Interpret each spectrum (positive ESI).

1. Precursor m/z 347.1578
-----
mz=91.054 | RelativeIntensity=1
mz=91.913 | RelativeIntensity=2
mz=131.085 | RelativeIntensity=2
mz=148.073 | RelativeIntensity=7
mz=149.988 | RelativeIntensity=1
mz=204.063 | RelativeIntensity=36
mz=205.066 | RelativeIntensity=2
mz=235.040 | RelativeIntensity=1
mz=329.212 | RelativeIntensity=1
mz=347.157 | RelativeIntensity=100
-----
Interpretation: Ion formula probably C16H24N2NaO5+. A better scan would help confirm this. Estimated probability 0.72. It comes off at 3.1 min.
Peak assignments: 347.157 C16H24N2NaO5+ precursor | 204.063 C9H11NNaO3+ | 148.073 C7H11NNaO+ | 131.085 C10H11+

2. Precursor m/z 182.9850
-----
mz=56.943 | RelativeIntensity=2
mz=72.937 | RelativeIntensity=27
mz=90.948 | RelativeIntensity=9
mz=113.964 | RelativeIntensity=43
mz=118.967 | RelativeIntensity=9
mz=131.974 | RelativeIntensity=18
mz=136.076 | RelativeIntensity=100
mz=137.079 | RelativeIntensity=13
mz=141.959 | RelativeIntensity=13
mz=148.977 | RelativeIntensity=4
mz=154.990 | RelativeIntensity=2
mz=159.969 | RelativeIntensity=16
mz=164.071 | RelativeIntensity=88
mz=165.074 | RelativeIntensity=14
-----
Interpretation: Probably not a sample metabolite as such: iron adduct ion, FeC5H7N2O2+. A better scan would help confirm this. Estimated probability 0.92. It comes off at 3.1 min.

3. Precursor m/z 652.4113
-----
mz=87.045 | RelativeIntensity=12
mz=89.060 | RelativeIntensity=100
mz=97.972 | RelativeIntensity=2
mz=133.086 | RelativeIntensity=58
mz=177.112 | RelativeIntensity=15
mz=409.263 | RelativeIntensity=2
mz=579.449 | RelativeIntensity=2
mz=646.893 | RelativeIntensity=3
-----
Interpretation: Likely HO-PEG14-OH, OCCOCCOCCOCCOCCOCCOCCOCCOCCOCCOCCOCCOCCOCCO (C28H58O15, [M+NH4]+). Likely class: Organooxygen compounds. Estimated probability 0.86. It comes off at 3.1 min.
Peak assignments: 177.112 C8H17O4+ (piece *CCOCCOCCOCCO) | 133.086 C6H13O3+ (piece *CCOCCOCCO) | 89.060 C4H9O2+ (piece *CCOCCO) | 87.045 C4H7O2+
Candidates for C28H58O15 [M+NH4]+, with the chance of each: HO-PEG14-OH, OCCOCCOCCOCCOCCOCCOCCOCCOCCOCCOCCOCCOCCOCCO (86%) | something else (14%)

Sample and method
Species: Rattus norvegicus
Acquired on: Q Exactive
Preparation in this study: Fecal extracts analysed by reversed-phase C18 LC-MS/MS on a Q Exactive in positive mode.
Setting: normal light-dark cycle
Treatment: control diet
Material: feces
Study: ONR Primary - Rat - fecal
MassIVE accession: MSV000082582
